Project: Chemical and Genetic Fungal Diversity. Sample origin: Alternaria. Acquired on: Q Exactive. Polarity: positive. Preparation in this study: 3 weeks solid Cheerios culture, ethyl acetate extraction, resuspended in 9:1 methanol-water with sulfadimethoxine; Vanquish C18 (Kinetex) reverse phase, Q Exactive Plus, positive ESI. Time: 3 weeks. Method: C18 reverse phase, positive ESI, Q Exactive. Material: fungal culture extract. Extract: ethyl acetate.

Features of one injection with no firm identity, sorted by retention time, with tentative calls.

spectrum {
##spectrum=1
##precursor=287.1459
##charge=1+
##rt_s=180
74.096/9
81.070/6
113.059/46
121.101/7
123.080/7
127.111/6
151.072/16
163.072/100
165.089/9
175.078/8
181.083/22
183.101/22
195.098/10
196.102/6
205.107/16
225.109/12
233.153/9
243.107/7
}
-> By mass alone: 127.111 C8H15O+, 123.080 C8H11O+, 81.070 C6H9+, 74.096 C4H12N+.

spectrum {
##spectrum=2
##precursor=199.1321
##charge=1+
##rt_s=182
67.054/4 C5H7+
79.054/6 C6H7+
93.070/10 C7H9+
95.085/5 C7H11+
107.085/15 C8H11+ (loss of C3H8O3)
111.044/32 C6H7O2+ (loss of C5H12O)
121.101/23
135.080/16 C9H11O+ (loss of C2H8O2)
137.059/5 C8H9O2+ (loss of C3H10O)
139.038/9
149.096/3
153.090/100 C9H13O2+ (loss of C2H6O)
154.094/6
157.049/79
158.052/3
163.075/33
181.085/49
182.089/3
}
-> Ion C11H19O3+, likely [M+H]+ of C11H18O3; structure open. (p = 0.88)

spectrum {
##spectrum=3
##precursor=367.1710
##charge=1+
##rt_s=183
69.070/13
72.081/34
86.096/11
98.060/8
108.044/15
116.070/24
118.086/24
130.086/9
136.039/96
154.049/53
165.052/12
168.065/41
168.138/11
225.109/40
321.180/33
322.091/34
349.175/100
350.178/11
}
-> By mass alone: 154.049 C7H8NO3+, 130.086 C6H12NO2+, 118.086 C5H12NO2+, 116.070 C5H10NO2+, 108.044 C6H6NO+, 98.060 C5H8NO+, 86.096 C5H12N+, 72.081 C4H10N+, 69.070 C5H9+.

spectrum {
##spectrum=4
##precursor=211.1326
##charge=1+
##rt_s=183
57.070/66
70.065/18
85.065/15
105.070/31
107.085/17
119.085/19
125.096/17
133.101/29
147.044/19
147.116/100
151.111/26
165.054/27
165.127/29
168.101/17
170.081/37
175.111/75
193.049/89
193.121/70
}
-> Precursor loses H2O to 193.121, 2 H2O to 175.111, CH2O2 to 165.127, CH2O2 + H2O to 147.116. By mass alone: 165.127 C11H17O+, 151.111 C10H15O+, 147.116 C11H15+, 133.101 C10H13+, 125.096 C8H13O+, 119.085 C9H11+, 107.085 C8H11+, 105.070 C8H9+, 85.065 C5H9O+, 57.070 C4H9+.

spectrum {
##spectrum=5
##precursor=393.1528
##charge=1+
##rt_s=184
81.033/3
99.044/5 C5H7O2+
121.101/3
139.052/4
149.023/8 C8H5O3+
150.026/5
151.075/4
179.070/4
197.080/100 C10H13O4+
198.084/7
212.087/3
213.095/7 C7H17O7+
239.075/3
245.096/5 C18H13O+
259.083/5
295.137/5
296.145/11
302.127/10
}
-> Best ion formula, uncertain: C20H25O8+. (p = 0.59)

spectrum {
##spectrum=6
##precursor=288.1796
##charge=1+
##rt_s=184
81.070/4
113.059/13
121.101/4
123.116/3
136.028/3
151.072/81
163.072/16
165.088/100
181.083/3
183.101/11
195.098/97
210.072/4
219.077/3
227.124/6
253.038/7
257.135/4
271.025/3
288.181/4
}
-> Ion formula C14H26NO5+; adduct and structure open. A better scan would help confirm this. Much of the strong signal is not assigned to this ion.

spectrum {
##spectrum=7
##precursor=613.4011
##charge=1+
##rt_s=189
81.070/5 C6H9+
84.081/13 C5H10N+
116.107/100 C6H14NO+
117.110/2
123.116/14 C9H15+
142.122/5 C8H16NO+
159.065/3
166.159/3
198.184/3
202.107/2
216.122/15 C10H18NO4+
298.200/9 C16H28NO4+
399.283/3
613.403/18 C32H57N2O9+ (precursor)
}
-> Ion C32H57N2O9+, likely [M+H]+ of C32H56N2O9; structure open. (p = 0.78)

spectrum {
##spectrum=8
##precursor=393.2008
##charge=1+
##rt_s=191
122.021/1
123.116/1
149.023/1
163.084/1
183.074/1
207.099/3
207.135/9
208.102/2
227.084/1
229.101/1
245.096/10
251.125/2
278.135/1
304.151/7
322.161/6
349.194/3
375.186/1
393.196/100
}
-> By mass alone: 123.116 C9H15+.

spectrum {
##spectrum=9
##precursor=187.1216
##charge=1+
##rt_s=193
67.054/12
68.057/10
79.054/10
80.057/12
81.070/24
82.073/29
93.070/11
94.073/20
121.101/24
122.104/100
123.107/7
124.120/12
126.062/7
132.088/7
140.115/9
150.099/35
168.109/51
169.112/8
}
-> By mass alone: 93.070 C7H9+, 81.070 C6H9+, 79.054 C6H7+, 67.054 C5H7+.

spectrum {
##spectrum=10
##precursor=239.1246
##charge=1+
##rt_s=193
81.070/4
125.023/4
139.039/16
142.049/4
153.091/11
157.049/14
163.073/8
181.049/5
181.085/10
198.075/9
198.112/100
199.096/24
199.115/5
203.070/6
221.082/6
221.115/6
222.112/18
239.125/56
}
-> Ion formula C11H20NaO4+; adduct and structure open. Another ion of the same compound would help confirm this. Much of the strong signal is not assigned to this ion.

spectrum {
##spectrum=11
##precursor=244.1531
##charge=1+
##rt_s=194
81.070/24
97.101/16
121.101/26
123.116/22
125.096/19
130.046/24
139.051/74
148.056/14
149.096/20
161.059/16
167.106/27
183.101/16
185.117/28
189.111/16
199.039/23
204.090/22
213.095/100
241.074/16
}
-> Best ion formula, uncertain: C12H22NO4+. A better scan would help confirm this. Much of the strong signal is not assigned to this ion.

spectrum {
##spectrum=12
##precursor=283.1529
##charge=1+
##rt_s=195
81.070/6 C6H9+
111.080/6 C7H11O+
130.065/100
132.080/6
150.091/7
161.096/4 C11H13O+
170.059/11
175.148/5 C13H19+
178.086/8
201.127/6 C14H17O+ (loss of CH6O4)
203.143/7 C14H19O+ (loss of CH4O4)
205.085/14 C12H13O3+ (loss of C3H10O2)
222.112/5
229.121/7 C15H17O2+ (loss of 3 H2O)
247.132/80 C15H19O3+ (loss of 2 H2O)
248.135/7
265.143/35 C15H21O4+ (loss of H2O)
283.151/8 C15H23O5+ (precursor)
}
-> Ion formula C15H23O5+; adduct and structure open. Likely class: Prenol lipids. (p = 0.93).
Ranked candidates for C15H22O5 [M+H]+: artemisinin, CC1CCC2C(C)C(=O)OC3OC4(C)CCC1C32OO4 10%; Chloraeudolide, (rel)-, CC1=C2CC3C(C)(O)CCC(O)C3(C)CC2(O)OC1=O 6%; CC1CCC(O)C2(O)CC3OC(=O)C(CO)=C3CC12C 5%; not listed 79%

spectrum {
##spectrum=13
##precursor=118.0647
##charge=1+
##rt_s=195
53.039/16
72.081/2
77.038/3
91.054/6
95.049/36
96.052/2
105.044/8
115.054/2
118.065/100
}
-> Best ion formula, uncertain: C8H8N+.

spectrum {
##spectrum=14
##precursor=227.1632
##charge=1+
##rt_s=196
71.049/16 C4H7O+
81.070/17 C6H9+
93.070/19 C7H9+
97.065/14 C6H9O+
107.085/14 C8H11+
109.101/58 C8H13+
121.101/34
123.080/21 C8H11O+
125.096/17 C8H13O+
127.111/23 C8H15O+
149.096/23 C10H13O+ (loss of C3H10O2)
151.111/36 C10H15O+ (loss of C3H8O2)
167.070/16
167.106/34 C10H15O2+ (loss of C3H8O)
185.117/29 C10H17O3+ (loss of C3H6)
191.143/13 C13H19O+ (loss of 2 H2O)
209.106/100
209.152/23
}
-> Ion C13H23O3+, likely [M+H]+ of C13H22O3; structure open. (p = 0.97)

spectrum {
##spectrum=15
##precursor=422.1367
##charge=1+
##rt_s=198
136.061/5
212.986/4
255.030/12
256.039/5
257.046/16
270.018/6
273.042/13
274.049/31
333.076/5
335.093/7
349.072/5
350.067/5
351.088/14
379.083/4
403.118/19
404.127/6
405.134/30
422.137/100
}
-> Reads as iron adduct ion (FeC17H33NO5Cl+). (p = 0.76)

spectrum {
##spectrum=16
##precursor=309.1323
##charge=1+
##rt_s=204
55.054/3
81.070/55 C6H9+
95.085/10 C7H11+
99.080/100 C6H11O+
100.083/3
123.044/39 C7H7O2+
123.080/10 C8H11O+
141.091/12 C8H13O2+
151.038/6 C8H7O3+
159.101/4
167.033/17 C8H7O4+
169.049/24 C8H9O4+
193.049/10 C10H9O4+
195.028/11 C9H7O5+
205.085/4
223.096/7 C12H15O4+ (loss of C4H6O2)
291.122/4 C16H19O5+ (loss of H2O)
309.130/6 C16H21O6+ (precursor)
}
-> Tentatively 11-Hydroxycurvularin, CC1CCCC(O)CC(=O)c2c(O)cc(O)cc2CC(=O)O1 (C16H20O6, [M+H]+). (p = 0.68).
Ranked candidates for C16H20O6 [M+H]+: 11-Hydroxycurvularin, CC1CCCC(O)CC(=O)c2c(O)cc(O)cc2CC(=O)O1 68%; Curvulone C, CC1CCCC(CC(=O)c2c(O)cc(O)cc2CC(=O)O)O1 9%; Sumalactone D, CC(O)C1CCCCC(=O)c2c(O)cc(O)cc2CC(=O)O1 4%; not listed 19%

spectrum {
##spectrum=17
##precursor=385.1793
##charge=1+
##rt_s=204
261.106/100 C8H15N5O5+•
262.109/7
323.143/24 C11H20N6NaO4+ (loss of C2H6O2)
324.146/2
337.158/47 C12H22N6NaO4+ (loss of CH4O2)
338.161/4
}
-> Best ion formula, uncertain: C13H26N6NaO6+. (p = 0.67).
Ranked candidates for C13H26N6O6 [M+Na]+: COCN(COC)c1nc(N(CO)CO)nc(N(COC)COC)n1 32%; COCN(CO)c1nc(N(CO)COC)nc(N(COC)COC)n1 12%; not listed 56%

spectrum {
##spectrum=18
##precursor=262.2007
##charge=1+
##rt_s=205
79.054/10 C6H7+
81.070/15 C6H9+
93.070/8 C7H9+
121.101/55
123.117/10 C9H15+
125.059/8 C7H9O2+
125.083/14
149.096/18 C10H13O+
167.106/49 C10H15O2+ (loss of C3H13NO2)
175.074/11
181.122/18 C11H17O2+ (loss of C2H11NO2)
185.117/100 C10H17O3+ (loss of C3H11NO)
186.120/8
199.132/54 C11H19O3+ (loss of C2H9NO)
217.122/13
217.144/12 C11H21O4+ (loss of C2H7N)
221.077/9
245.117/16
}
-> Ion C13H28NO4+, likely [M+NH4]+ of C13H24O4; structure open. (p = 0.71)

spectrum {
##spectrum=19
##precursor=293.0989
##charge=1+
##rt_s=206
189.088/29 C10H14NaO2+
190.092/2
207.099/53 C10H16NaO3+ (loss of C3H2O3)
208.102/3
229.085/2
249.109/73 C12H18NaO4+ (loss of CO2)
250.113/5
257.080/6
275.090/1
293.099/100 C13H18NaO6+ (precursor)
}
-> Best ion formula, uncertain: C13H18NaO6+. (p = 0.72)

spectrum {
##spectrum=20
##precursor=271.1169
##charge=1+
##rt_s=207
67.054/4
79.054/12 C6H7+
81.070/11 C6H9+
93.070/18 C7H9+
95.085/5 C7H11+
111.044/4 C6H7O2+
121.101/100
122.104/5
123.116/4
125.059/8 C7H9O2+
139.111/3
149.096/17 C10H13O+
167.106/85 C10H15O2+
168.110/5
}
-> Best ion formula, uncertain: C13H19O6+. (p = 0.63)

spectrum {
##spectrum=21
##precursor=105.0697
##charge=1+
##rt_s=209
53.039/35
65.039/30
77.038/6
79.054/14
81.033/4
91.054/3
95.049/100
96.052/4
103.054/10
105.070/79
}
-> Ion formula C8H9+; adduct and structure open.

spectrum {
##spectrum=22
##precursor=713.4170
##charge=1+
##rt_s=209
81.070/9 C6H9+
84.081/28 C5H10N+
99.044/4
102.091/8 C5H12NO+
110.096/2
115.039/8 C5H7O3+
123.116/30 C9H15+
159.065/23 C7H11O4+
166.159/8 C11H20N+
202.107/7 C9H16NO4+
216.122/100 C10H18NO4+
217.126/6
242.138/6 C12H20NO4+
285.180/8 C14H25N2O4+
298.200/27 C16H28NO4+
299.204/2
499.300/9 C25H43N2O8+
713.419/16 C36H61N2O12+ (precursor)
}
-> Best ion formula, uncertain: C36H61N2O12+. (p = 0.67)

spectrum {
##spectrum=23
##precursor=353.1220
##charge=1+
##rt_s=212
81.033/41 C5H5O+
95.049/13 C6H7O+
109.028/15 C6H5O2+
127.039/100 C6H7O3+
135.080/10 C9H11O+
137.059/31 C8H9O2+
139.039/35 C7H7O3+
153.090/9 C9H13O2+
155.033/15 C7H7O4+
155.070/17 C8H11O3+
163.075/11 C10H11O2+
179.070/30 C10H11O3+
181.049/14 C9H9O4+
181.085/46 C10H13O3+
197.080/24 C10H13O4+
199.096/28 C10H15O4+
215.094/8
317.110/12
}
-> Ion C17H21O8+, likely [M+H]+ of C17H20O8; structure open. (p = 0.79)

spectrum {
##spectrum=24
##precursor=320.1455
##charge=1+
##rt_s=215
81.070/5 C6H9+
121.065/5 C8H9O+
121.101/5
163.072/24 C8H12NaO2+
181.083/8 C8H14NaO3+
195.099/5 C9H16NaO3+
215.070/4 C13H11O3+
225.109/11 C10H18NaO4+ (loss of C5H5NO)
231.064/30
257.044/13
259.059/5
275.055/4
279.042/5
302.135/100 C15H21NNaO4+ (loss of H2O)
302.206/5
303.049/24
303.138/8
320.146/77 C15H23NNaO5+ (precursor)
}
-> Ion C15H23NNaO5+, likely [M+Na]+ of C15H23NO5; structure open. (p = 0.76)

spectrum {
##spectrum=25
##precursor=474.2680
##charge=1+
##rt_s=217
71.049/3
76.075/10 C3H10NO+
81.070/9 C6H9+
84.081/7 C5H10N+
85.028/4
116.107/100 C6H14NO+
117.110/3
123.116/20 C9H15+
137.059/4 C8H9O2+
142.122/5 C8H16NO+
145.049/3
159.065/8 C7H11O4+
177.090/4 C11H13O2+
189.090/14 C12H13O2+
216.123/3
257.153/3
275.164/9
474.269/20 C23H40NO9+ (precursor)
}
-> Best ion formula, uncertain: C23H40NO9+. (p = 0.51)
